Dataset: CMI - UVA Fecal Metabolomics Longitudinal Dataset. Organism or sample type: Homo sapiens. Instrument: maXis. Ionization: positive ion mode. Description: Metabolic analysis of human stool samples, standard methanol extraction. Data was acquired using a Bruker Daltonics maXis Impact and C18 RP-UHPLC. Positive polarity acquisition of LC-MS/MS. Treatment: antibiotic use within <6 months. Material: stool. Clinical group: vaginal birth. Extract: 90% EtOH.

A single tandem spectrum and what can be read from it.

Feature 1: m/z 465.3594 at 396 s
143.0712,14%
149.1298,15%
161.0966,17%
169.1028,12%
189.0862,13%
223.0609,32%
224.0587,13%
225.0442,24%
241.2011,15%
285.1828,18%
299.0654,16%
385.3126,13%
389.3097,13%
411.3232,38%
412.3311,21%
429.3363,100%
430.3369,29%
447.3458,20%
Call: Neutral losses: 2 H2O to 429.3363.
